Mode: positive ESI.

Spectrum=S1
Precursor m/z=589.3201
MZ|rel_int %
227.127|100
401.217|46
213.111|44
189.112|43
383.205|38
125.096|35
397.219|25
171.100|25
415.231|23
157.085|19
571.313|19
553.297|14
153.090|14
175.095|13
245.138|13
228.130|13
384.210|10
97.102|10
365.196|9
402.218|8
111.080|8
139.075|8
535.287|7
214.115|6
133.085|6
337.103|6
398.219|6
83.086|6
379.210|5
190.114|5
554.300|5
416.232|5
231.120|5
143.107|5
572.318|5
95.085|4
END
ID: Best ion formula, uncertain: C29H49O12+. RT = 339 s.
Fragment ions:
  571.313 = C29H47O11+ (H2O lost)
  553.297 = C29H45O10+ (2 H2O lost)
  535.287 = C29H43O9+ (3 H2O lost)
  415.231 = C21H35O8+
  401.217 = C20H33O8+
  397.219 = C21H33O7+
  383.205 = C20H31O7+
  379.210 = C21H31O6+
  365.196 = C20H29O6+
  245.138 = C12H21O5+
  227.127 = C12H19O4+
  213.111 = C11H17O4+
  189.112 = C9H17O4+
  175.095 = C8H15O4+
  171.100 = C9H15O3+
  157.085 = C8H13O3+
  153.090 = C9H13O2+
  143.107 = C8H15O2+
  139.075 = C8H11O2+
  133.085 = C6H13O3+
  125.096 = C8H13O+
  111.080 = C7H11O+
  83.086 = C6H11+

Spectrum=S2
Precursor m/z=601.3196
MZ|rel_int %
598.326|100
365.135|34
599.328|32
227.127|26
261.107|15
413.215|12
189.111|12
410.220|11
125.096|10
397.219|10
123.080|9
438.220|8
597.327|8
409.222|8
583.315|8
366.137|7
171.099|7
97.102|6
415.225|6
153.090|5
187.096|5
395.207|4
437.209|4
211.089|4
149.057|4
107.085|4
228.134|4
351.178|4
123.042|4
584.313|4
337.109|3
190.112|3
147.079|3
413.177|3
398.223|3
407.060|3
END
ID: The ion is C30H49O12+. This scan alone may not settle the call. Much of the strong signal is not assigned to this ion. RT = 343 s

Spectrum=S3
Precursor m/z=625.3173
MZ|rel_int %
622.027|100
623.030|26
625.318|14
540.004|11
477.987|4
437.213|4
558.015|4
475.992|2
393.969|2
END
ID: Best ion formula, uncertain: C30H50NaO12+. This scan alone may not settle the call. Much of the strong signal is not assigned to this ion. RT = 349 s

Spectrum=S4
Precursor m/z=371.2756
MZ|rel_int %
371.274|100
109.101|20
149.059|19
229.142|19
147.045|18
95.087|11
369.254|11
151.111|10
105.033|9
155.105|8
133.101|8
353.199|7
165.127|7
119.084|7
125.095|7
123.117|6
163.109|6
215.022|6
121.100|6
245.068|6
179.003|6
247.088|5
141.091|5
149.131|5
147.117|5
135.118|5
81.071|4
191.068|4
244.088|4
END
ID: Small ions: 165.127 C11H17O+, 149.131 C11H17+, 147.117 C11H15+, 133.101 C10H13+, 123.117 C9H15+, 109.101 C8H13+. RT = 337 s

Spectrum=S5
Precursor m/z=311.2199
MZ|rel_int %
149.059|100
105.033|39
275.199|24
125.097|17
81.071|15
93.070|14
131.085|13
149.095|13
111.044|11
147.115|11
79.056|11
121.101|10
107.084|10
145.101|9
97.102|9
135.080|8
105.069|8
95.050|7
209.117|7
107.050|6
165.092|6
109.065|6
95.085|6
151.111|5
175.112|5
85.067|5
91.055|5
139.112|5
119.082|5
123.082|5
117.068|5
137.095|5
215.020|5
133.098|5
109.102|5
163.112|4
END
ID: The ion is C18H31O4+. This scan alone may not settle the call. RT = 327 s.
Fragment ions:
  275.199 = C18H27O2+ (2 H2O lost)
  209.117 = C12H17O3+
  165.092 = C10H13O2+
  151.111 = C10H15O+
  149.095 = C10H13O+
  149.059 = C9H9O2+
  145.101 = C11H13+
  139.112 = C9H15O+
  137.095 = C9H13O+
  135.080 = C9H11O+
  131.085 = C10H11+
  125.097 = C8H13O+
  121.101 = C9H13+
  111.044 = C6H7O2+
  109.102 = C8H13+
  109.065 = C7H9O+
  105.069 = C8H9+
  105.033 = C7H5O+
  95.085 = C7H11+
  93.070 = C7H9+
  91.055 = C7H7+

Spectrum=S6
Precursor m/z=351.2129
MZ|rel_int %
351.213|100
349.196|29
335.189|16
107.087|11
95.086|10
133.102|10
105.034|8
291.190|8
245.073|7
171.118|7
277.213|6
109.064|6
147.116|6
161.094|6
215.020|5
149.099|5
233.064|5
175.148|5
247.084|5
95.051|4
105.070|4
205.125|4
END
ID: Mass differences fit C2H2O3 to 277.213. Small ions: 147.116 C11H15+, 133.102 C10H13+, 105.070 C8H9+, 95.086 C7H11+. RT = 330 s

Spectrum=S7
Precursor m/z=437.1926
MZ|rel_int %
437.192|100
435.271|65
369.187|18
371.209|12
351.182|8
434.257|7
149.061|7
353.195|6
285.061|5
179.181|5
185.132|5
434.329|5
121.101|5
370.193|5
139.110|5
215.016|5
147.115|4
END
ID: Best ion formula, uncertain: C24H30NaO6+. This scan alone may not settle the call. RT = 349 s

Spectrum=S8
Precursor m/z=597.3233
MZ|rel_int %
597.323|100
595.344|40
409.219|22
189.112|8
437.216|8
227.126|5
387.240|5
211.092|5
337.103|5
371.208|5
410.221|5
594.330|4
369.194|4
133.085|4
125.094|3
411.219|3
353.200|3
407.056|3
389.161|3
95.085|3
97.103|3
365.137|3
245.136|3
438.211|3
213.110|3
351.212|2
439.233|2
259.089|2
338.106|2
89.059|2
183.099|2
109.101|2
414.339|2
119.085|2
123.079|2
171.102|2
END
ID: The ion is C29H50NaO11+. RT = 346 s

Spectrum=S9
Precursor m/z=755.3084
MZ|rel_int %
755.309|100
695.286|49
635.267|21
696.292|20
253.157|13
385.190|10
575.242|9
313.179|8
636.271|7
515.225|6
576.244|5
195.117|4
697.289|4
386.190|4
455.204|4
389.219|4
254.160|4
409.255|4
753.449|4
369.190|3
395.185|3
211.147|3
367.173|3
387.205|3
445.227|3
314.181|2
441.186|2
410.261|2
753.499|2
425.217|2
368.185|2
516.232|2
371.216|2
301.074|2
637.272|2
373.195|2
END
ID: Best ion formula, uncertain: C34H52NaO17+. RT = 331 s.
Fragment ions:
  755.309 = C34H52NaO17+ (precursor)
  695.286 = C32H48NaO15+ (C2H4O2 lost)
  575.242 = C28H40NaO11+
  515.225 = C26H36NaO9+
  455.204 = C24H32NaO7+
  445.227 = C18H37O12+
  441.186 = C23H30NaO7+
  425.217 = C22H33O8+
  369.190 = C19H29O7+
  313.179 = C20H25O3+
  211.147 = C16H19+
  195.117 = C15H15+

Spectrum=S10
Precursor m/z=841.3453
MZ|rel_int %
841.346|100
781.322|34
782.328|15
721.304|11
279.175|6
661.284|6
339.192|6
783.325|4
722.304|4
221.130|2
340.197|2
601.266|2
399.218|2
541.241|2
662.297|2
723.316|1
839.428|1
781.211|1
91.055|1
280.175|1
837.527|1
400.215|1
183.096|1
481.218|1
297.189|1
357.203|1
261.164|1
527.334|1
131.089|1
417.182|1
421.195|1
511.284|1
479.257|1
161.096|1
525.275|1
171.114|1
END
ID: Mass differences fit C2H4O2 to 781.322, C6H12O6 to 661.284. RT = 342 s

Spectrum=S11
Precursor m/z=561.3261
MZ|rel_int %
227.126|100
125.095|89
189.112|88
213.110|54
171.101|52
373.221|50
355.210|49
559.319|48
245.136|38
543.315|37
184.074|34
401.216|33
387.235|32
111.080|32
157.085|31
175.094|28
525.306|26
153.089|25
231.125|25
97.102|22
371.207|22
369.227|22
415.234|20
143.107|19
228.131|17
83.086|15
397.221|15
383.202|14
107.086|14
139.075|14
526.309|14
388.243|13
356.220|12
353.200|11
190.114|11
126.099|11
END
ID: Mass differences fit H2O to 543.315, 2 H2O to 525.306. Small ions: 143.107 C8H15O2+, 107.086 C8H11+, 97.102 C7H13+, 83.086 C6H11+. Formula candidates: C29H45N4O7+ 0.13. RT = 333 s

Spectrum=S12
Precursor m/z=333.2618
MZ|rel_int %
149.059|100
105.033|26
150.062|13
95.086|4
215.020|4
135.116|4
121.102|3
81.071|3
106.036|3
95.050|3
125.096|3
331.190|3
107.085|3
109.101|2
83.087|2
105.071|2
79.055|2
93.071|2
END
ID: The ion is C18H37O5+. This scan alone may not settle the call. RT = 330 s

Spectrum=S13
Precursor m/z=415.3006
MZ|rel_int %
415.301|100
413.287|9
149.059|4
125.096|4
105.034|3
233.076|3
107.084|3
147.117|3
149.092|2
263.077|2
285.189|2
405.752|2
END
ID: Small ions: 147.117 C11H15+, 125.096 C8H13O+. RT = 335 s

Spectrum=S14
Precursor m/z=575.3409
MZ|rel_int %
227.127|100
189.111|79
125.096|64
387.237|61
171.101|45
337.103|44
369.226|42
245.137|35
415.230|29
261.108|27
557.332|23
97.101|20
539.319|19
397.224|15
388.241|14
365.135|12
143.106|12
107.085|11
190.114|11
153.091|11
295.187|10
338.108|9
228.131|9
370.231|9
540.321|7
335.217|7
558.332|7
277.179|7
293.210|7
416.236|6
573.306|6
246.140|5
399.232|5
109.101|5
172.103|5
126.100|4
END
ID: Best ion formula, uncertain: C29H51O11+. RT = 344 s.
Fragment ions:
  557.332 = C29H49O10+ (H2O lost)
  539.319 = C29H47O9+ (2 H2O lost)
  415.230 = C21H35O8+
  387.237 = C20H35O7+
  369.226 = C20H33O6+
  293.210 = C18H29O3+
  277.179 = C17H25O3+
  245.137 = C12H21O5+
  227.127 = C12H19O4+
  189.111 = C9H17O4+
  171.101 = C9H15O3+
  153.091 = C9H13O2+
  143.106 = C8H15O2+
  125.096 = C8H13O+
  109.101 = C8H13+
  107.085 = C8H11+
  97.101 = C7H13+

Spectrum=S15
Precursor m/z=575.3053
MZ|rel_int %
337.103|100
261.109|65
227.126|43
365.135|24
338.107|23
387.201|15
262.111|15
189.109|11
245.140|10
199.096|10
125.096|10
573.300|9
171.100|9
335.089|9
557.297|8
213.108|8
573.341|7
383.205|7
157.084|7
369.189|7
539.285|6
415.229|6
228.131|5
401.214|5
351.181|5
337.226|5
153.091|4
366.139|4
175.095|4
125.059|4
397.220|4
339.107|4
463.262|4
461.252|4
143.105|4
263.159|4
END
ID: Best ion formula, uncertain: C28H47O12+. This scan alone may not settle the call. Much of the strong signal is not assigned to this ion. RT = 329 s

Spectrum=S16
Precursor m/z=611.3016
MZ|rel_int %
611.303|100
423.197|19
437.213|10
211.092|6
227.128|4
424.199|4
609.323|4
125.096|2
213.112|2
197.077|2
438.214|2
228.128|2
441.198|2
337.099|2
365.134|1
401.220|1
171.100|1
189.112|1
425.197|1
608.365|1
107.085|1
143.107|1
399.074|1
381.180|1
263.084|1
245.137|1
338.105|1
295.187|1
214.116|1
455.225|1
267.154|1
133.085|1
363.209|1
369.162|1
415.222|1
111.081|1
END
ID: Best ion formula, uncertain: C29H48NaO12+. RT = 338 s.
Fragment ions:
  611.303 = C29H48NaO12+ (precursor)
  441.198 = C18H33O12+
  425.197 = C16H34NaO11+
  423.197 = C20H32NaO8+
  295.187 = C15H28NaO4+
  267.154 = C13H24NaO4+
  245.137 = C12H21O5+
  227.128 = C12H19O4+
  213.112 = C11H17O4+
  197.077 = C8H14NaO4+
  189.112 = C9H17O4+
  125.096 = C8H13O+
  107.085 = C8H11+

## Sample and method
Organism or sample type: Homo sapiens
Acquired on: maXis
Preparation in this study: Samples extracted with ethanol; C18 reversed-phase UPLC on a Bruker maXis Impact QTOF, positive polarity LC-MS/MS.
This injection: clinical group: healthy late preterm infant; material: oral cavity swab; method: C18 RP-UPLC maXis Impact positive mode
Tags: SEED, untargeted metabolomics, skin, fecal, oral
